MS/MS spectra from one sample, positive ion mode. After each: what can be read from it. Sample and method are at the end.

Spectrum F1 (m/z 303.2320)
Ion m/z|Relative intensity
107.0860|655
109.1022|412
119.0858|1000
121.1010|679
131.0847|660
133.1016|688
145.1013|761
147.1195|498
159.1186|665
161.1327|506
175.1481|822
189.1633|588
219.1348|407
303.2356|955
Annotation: Tentative formulas, best first: C20H31O2+ (69% of fragment height). If C20H31O2+: fragments: 189.1633 C14H21+, 175.1481 C13H19+, 161.1327 C12H17+, 145.1013 C11H13+, 133.1016 C10H13+, 131.0847 C10H11+, 121.1010 C9H13+, 119.0858 C9H11+, 109.1022 C8H13+, 107.0860 C8H11+. Retention 7.1 min.

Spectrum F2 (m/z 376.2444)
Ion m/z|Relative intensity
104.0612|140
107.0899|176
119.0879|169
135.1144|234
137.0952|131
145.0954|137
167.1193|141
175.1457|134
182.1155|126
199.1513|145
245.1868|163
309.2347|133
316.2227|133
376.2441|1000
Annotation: Losses from the precursor: C2H4O2 to 316.2227. By mass alone: 167.1193 C9H15N2O+. Retention 6.9 min.

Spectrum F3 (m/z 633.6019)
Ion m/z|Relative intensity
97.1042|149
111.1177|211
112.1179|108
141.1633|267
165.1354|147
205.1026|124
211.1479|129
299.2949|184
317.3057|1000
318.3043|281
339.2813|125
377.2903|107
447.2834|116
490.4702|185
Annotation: Possibly a dimer of the ion at 317.3057. By mass alone: 141.1633 C10H21+, 111.1177 C8H15+. Retention 7.7 min.

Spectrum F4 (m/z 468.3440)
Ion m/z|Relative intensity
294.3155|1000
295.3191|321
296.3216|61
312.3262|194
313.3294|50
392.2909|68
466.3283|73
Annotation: Likely the lipid LPE O-18:0 (C23H50NO6P, [M+H]+). Retention 6.7 min.
Fragment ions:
  294.3155 C20H40N+
  312.3262 C20H42NO+
  392.2909 C20H43NO4P+ (C3H8O2 lost)

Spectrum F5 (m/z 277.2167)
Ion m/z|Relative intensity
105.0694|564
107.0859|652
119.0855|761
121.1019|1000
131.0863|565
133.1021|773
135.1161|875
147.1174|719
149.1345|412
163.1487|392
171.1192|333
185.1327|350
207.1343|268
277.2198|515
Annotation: Tentative formulas, best first: C18H29O2+ (64% of fragment height). If C18H29O2+: fragments: 163.1487 C12H19+, 147.1174 C11H15+, 135.1161 C10H15+, 133.1021 C10H13+, 131.0863 C10H11+, 121.1019 C9H13+, 119.0855 C9H11+, 107.0859 C8H11+, 105.0694 C8H9+. Retention 6.8 min.

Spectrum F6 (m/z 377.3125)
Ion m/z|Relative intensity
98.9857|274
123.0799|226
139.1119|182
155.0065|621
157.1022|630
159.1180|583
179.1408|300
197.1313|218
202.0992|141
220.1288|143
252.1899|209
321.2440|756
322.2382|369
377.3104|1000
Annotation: By mass alone: 159.1180 C12H15+, 157.1022 C12H13+. Retention 7.2 min.

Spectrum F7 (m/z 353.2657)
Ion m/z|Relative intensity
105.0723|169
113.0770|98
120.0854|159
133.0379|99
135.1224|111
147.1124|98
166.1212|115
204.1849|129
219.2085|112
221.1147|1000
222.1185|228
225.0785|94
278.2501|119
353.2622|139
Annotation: Composition C19H38NaO4+; not identified further. This ion alone may not settle the call. Some main peaks are unassigned, so the spectrum may be mixed. Retention 7.3 min.

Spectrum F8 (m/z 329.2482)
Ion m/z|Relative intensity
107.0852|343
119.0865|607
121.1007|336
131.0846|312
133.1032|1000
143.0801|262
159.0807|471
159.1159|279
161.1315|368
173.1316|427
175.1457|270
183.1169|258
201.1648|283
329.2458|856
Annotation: Composition C22H33O2+; not identified further. Retention 7.3 min.
Fragment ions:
  107.0852 C8H11+
  119.0865 C9H11+
  121.1007 C9H13+
  131.0846 C10H11+
  159.0807 C11H11O+
  159.1159 C12H15+
  161.1315 C12H17+
  173.1316 C13H17+
  183.1169 C14H15+
  201.1648 C15H21+
  329.2458 C22H33O2+ (precursor)

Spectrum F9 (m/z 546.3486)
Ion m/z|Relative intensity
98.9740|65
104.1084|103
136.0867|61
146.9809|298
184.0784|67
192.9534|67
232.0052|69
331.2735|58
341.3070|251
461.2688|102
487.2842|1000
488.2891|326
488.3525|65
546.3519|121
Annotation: A weak lead: LPC 18:0, C26H54NO7P, [M+Na]+. Retention 6.6 min.

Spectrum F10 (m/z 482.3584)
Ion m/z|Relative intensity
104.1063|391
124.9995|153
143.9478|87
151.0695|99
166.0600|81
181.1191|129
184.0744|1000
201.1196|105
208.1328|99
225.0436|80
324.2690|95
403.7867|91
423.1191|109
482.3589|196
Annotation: Tentative formulas, best first: C26H48N3O5+ (66% of fragment height). By mass alone: 104.1063 C5H14NO+. Often a marker: 104.1063 (choline); isomers are possible. Retention 7.6 min.

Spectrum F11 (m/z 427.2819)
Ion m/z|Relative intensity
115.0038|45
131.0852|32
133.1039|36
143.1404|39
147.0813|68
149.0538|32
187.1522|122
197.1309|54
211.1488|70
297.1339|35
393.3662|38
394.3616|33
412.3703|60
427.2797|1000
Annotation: By mass alone: 115.0038 C4H3O4+. Retention 7.3 min.

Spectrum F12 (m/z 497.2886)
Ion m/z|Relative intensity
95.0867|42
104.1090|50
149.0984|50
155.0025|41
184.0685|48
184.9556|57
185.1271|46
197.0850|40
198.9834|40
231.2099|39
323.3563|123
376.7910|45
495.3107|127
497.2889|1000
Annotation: By mass alone: 95.0867 C7H11+. Retention 7.3 min.

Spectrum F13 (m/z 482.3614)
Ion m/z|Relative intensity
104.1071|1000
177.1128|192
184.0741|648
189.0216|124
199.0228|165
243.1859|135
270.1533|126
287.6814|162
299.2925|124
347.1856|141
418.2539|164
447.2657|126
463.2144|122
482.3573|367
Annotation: Best ion formula, uncertain: C24H53NO6P+. This scan alone may not settle the call. Retention 6.8 min.
Fragment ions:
  104.1071 C5H14NO+
  184.0741 C5H15NO4P+
  299.2925 C19H39O2+
  482.3573 C24H53NO6P+ (precursor)

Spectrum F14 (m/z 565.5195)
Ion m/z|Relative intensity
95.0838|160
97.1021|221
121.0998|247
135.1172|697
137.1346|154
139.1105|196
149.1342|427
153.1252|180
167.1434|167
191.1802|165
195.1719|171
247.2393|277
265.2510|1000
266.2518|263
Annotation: By mass alone: 135.1172 C10H15+, 97.1021 C7H13+. Retention 7.8 min.

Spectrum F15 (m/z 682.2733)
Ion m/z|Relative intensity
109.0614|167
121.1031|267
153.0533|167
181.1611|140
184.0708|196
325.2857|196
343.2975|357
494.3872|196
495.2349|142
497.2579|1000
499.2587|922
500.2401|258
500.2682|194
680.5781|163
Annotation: Not annotated. Retention 7.2 min.

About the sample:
Sample origin: Oculina patagonica
Mass spectrometer: maXis
Study design: Oculina patagonica corals and the pathogens Vibrio mediterranei and Vibrio coralliilyticus were studied alone and together, in petri-dish cultures and in coral experiments at 20 and 28 °C. Corals were uninfected, infected, or exposed to vibrios enclosed in dialysis membranes. The aim was to see how Vibrio competition changes coral metabolomes.
Method: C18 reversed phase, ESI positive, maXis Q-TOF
Material: coral tissue
Setting: 20 °C
Treatment: infected with both Vibrio species
Dataset: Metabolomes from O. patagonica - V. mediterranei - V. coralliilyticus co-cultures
Tags: Coral, vibrio, Coral bleaching
